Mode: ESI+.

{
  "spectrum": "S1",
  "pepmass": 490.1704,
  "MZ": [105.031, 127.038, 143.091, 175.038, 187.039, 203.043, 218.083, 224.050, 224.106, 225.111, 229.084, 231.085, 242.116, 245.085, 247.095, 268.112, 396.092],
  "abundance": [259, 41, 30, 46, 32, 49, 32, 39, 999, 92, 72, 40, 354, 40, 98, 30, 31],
  "ann": ["", "C6H7O3+", "", "C10H7O3+", "", "", "", "", "C15H14NO+", "", "C14H13O3+", "", "C15H16NO2+", "", "C14H15O4+", "", ""]
}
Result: C24H28NO10+; most likely C24H27NO10 as [M+H]+. No structure assigned. Retention 3.2 min.
Chance of each structure for C24H27NO10 [M+H]+: O=C(O)CC(=O)OCC1OC(OC(CNC(=O)c2ccccc2)c2ccccc2)C(O)C(O)C1O (in silico): 0.19; none of these: 0.81

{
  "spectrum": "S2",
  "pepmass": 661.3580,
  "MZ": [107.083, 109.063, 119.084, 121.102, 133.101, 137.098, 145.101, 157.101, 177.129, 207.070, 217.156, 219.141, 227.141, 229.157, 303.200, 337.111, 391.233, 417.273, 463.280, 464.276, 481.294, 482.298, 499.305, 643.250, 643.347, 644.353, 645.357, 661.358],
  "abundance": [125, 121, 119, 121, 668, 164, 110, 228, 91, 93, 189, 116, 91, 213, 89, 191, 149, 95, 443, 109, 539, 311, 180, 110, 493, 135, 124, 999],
  "ann": ["", "C7H9O+", "C9H11+", "C9H13+", "C10H13+", "", "C11H13+", "C12H13+", "", "", "C15H21O+", "", "C16H19O+", "C16H21O+", "", "C13H21O10+", "C19H35O8+", "", "C30H39O4+", "", "C30H41O5+", "", "C30H43O6+", "", "C36H51O10+", "", "", "precursor"]
}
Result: Tentative composition C36H53O11+. Retention 3.1 min.

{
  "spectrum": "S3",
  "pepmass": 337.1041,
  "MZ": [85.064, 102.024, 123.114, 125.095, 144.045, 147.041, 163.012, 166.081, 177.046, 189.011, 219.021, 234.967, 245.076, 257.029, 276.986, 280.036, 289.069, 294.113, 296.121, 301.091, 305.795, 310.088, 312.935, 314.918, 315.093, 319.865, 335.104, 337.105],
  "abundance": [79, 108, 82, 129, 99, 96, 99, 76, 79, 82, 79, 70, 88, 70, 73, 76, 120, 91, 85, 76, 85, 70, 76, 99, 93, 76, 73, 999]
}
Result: The ion is C18H18NaO5+. Another ion of the same compound would help confirm this. Retention 3.0 min.

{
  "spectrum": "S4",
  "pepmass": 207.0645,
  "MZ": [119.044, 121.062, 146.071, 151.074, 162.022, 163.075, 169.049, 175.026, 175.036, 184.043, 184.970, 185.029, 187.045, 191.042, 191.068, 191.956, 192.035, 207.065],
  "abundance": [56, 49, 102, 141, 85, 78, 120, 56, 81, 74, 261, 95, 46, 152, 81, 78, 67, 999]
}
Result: The ion is C11H11O4+. This scan alone may not settle the call. Retention 3.0 min.

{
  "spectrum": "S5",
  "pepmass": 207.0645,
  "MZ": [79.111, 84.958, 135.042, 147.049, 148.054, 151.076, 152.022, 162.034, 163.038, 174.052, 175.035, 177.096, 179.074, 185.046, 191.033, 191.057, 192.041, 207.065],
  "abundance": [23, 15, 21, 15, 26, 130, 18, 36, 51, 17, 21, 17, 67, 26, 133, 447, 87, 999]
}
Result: The ion is C11H11O4+. This scan alone may not settle the call. Retention 2.9 min.

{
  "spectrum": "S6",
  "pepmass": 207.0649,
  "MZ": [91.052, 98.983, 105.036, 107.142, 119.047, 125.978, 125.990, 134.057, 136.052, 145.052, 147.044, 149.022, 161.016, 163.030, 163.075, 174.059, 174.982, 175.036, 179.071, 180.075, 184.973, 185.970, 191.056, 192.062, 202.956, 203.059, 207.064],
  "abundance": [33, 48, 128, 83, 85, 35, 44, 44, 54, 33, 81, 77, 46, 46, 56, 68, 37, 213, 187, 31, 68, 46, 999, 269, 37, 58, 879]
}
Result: Tentative composition C11H11O4+. Retention 2.9 min.

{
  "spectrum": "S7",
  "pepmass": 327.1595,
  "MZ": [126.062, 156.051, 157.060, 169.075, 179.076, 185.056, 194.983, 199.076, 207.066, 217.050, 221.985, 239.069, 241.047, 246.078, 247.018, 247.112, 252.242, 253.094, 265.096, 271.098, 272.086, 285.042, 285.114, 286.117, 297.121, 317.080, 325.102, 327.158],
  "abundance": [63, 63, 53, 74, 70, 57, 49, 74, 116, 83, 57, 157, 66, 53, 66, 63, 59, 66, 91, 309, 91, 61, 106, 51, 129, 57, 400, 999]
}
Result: Tentative composition C20H23O4+. Retention 3.1 min.

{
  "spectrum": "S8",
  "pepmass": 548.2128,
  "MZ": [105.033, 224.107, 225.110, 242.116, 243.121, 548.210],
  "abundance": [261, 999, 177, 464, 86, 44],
  "ann": ["C7H5O+", "C15H14NO+", "", "C15H16NO2+", "", "precursor"]
}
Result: Tentative composition C27H34NO11+. This scan alone may not settle the call. Retention 3.1 min.
Chance of each structure for C27H33NO11 [M+H]+: C=Cc1ccc(C=Nc2ccc(OC3OC(CO)C(OC4OC(CO)C(O)C(O)C4O)C(O)C3O)cc2)cc1: 0.12; none of these: 0.88

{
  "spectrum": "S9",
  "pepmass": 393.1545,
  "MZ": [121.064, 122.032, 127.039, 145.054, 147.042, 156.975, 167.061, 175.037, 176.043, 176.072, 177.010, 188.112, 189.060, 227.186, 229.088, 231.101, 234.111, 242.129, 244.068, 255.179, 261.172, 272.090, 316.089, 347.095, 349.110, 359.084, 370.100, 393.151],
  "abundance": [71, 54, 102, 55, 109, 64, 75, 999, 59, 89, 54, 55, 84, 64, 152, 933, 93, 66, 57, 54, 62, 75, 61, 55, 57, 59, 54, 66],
  "ann": ["C8H9O+", "", "C6H7O3+", "", "", "", "", "C10H7O3+", "", "", "", "", "", "", "", "C14H15O3+", "", "", "", "", "", "", "", "", "", "", "", "precursor"]
}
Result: Tentative composition C20H25O8+. Retention 2.9 min.
Chance of each structure for C20H24O8 [M+H]+: CC(C)=CCc1cc2ccc(=O)oc2cc1OC1OC(CO)C(O)C(O)C1O: 0.05; CC(C)=CCc1c(OC2(O)C(CO)OCC(O)C2O)ccc2ccc(=O)oc12: 0.05; none of these: 0.90

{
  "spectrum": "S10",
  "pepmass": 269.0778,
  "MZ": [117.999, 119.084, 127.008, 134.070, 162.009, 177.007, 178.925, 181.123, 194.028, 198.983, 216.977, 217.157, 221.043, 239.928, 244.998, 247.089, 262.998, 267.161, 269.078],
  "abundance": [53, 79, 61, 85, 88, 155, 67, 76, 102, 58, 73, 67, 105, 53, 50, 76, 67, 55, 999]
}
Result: The ion is C14H14NaO4+. Another ion of the same compound would help confirm this. Retention 3.2 min.

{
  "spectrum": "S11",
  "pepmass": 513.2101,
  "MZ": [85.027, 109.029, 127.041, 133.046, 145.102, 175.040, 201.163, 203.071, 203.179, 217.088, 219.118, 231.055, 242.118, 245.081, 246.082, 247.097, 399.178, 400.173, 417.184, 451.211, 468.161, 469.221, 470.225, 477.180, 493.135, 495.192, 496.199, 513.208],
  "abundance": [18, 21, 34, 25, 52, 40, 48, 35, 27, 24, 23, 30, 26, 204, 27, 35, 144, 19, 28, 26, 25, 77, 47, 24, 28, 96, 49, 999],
  "ann": ["C4H5O2+", "C6H5O2+", "", "", "C11H13+", "", "", "C12H11O3+", "C15H23+", "", "C17H15+", "", "", "C14H13O4+", "", "C14H15O4+", "", "", "C21H30NaO7+", "C25H32NaO6+", "", "C25H34NaO7+", "", "", "", "", "", "precursor"]
}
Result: Tentative composition C26H34NaO9+. This scan alone may not settle the call. Retention 3.1 min.

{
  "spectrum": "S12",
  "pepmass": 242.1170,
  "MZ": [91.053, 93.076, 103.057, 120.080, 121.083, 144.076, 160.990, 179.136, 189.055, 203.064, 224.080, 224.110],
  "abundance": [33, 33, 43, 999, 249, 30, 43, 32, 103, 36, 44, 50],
  "ann": ["", "", "", "C8H10N+", "", "", "", "", "", "", "", ""]
}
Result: C15H16NO2+; most likely C15H15NO2 as [M+H]+. No structure assigned. This scan alone may not settle the call. Retention 3.1 min.

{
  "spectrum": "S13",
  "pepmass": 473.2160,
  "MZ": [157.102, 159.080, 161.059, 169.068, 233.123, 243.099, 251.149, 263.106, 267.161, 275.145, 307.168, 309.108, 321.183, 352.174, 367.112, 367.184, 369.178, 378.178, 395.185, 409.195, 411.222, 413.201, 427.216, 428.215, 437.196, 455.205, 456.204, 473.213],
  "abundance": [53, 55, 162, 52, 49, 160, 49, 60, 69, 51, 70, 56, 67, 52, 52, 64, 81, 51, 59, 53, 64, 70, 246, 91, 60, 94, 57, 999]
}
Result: Tentative composition C26H33O8+. Retention 3.1 min.

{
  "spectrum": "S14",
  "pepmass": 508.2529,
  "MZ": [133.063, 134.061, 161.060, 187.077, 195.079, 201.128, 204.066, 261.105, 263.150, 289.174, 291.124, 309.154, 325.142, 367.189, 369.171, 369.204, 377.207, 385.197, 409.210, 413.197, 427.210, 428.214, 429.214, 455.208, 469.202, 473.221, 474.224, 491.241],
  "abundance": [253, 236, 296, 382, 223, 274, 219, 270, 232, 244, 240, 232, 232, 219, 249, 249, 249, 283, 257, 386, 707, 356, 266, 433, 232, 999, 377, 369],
  "ann": ["", "", "C10H9O2+", "", "C14H11O+", "C14H17O+", "C11H10NO3+", "", "C12H23O6+", "", "C16H19O5+", "C13H25O8+", "", "C23H27O4+", "", "C23H29O4+", "C25H29O3+", "C23H29O5+", "", "C24H29O6+", "C25H31O6+", "", "", "C26H31O7+", "", "", "", ""]
}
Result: Tentative composition C26H38NO9+. Retention 3.1 min.

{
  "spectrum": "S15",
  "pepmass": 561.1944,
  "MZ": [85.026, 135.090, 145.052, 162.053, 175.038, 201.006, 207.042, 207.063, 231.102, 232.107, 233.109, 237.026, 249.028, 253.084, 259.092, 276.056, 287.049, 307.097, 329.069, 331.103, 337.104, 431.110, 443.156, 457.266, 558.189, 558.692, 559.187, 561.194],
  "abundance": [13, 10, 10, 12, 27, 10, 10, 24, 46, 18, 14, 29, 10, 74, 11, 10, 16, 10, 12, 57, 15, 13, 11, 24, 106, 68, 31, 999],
  "ann": ["C2H6NaO2+", "", "", "", "C10H7O3+", "", "", "", "C14H15O3+", "", "", "", "", "", "C13H16NaO4+", "", "", "", "", "C14H19O9+", "C18H18NaO5+", "", "C20H27O11+", "", "", "", "", "precursor"]
}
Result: Tentative composition C26H34NaO12+. Retention 2.9 min.

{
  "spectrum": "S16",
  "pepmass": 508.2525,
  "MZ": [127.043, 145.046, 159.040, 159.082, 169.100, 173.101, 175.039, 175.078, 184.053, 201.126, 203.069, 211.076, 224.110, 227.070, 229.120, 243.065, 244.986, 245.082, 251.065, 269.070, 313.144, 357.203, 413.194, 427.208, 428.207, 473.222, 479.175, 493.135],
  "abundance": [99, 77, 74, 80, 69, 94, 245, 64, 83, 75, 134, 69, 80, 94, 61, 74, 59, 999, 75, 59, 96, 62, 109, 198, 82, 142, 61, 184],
  "ann": ["", "", "", "", "C13H13+", "", "C10H7O3+", "", "", "C14H17O+", "C12H11O3+", "C14H11O2+", "C8H18NO6+", "C14H11O3+", "C15H17O2+", "C14H11O4+", "", "C14H13O4+", "", "", "C19H21O4+", "C22H29O4+", "C24H29O6+", "C25H31O6+", "C24H30NO6+", "", "", ""]
}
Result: Tentative composition C26H38NO9+. This scan alone may not settle the call. Retention 3.1 min.

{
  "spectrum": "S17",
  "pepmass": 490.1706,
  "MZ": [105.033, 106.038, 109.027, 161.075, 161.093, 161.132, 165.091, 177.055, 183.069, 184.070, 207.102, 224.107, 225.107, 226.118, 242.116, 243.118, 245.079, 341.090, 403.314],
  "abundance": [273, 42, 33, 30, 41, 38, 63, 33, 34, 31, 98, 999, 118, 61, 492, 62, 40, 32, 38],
  "ann": ["C7H5O+", "", "", "", "", "", "C10H13O2+", "", "", "", "C12H15O3+", "C15H14NO+", "", "", "C15H16NO2+", "", "", "", ""]
}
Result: C24H28NO10+; most likely C24H27NO10 as [M+H]+. No structure assigned. Retention 3.0 min.
Chance of each structure for C24H27NO10 [M+H]+: O=C(O)CC(=O)OCC1OC(OC(CNC(=O)c2ccccc2)c2ccccc2)C(O)C(O)C1O (in silico): 0.19; none of these: 0.81

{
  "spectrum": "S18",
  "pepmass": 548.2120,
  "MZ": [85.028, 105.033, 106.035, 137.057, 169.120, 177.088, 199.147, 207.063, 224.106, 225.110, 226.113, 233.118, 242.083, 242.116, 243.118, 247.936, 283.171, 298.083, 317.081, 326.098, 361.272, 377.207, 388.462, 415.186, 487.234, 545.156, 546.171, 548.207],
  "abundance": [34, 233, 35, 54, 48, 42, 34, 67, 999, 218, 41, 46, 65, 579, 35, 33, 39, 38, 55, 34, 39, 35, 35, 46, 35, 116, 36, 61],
  "ann": ["", "C7H5O+", "", "", "", "", "", "", "C15H14NO+", "", "", "C14H17O3+", "", "C15H16NO2+", "", "", "", "", "", "", "", "", "", "", "", "", "", "precursor"]
}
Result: Tentative composition C27H34NO11+. This scan alone may not settle the call. Retention 3.1 min.
Chance of each structure for C27H33NO11 [M+H]+: C=Cc1ccc(C=Nc2ccc(OC3OC(CO)C(OC4OC(CO)C(O)C(O)C4O)C(O)C3O)cc2)cc1: 0.12; none of these: 0.88

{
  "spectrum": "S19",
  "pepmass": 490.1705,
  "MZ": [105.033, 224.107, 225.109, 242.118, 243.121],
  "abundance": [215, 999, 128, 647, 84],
  "ann": ["C7H5O+", "C15H14NO+", "", "C15H16NO2+", ""]
}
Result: Tentative composition C24H28NO10+. Retention 3.1 min.

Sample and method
Organism: Citrus sinensis
Mass spectrometer: maXis 4G
Preparation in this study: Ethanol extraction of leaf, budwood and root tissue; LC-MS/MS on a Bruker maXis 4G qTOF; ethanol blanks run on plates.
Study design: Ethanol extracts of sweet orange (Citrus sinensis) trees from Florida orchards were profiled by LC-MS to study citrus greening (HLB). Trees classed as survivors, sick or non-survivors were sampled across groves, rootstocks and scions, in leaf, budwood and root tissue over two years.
Sample metadata: health: Sick; strain: Valencia scion; material: Roots; setting: orchard grove; genotype: rootstock Swingle; extract: ethanol; disease rating: 5
Dataset: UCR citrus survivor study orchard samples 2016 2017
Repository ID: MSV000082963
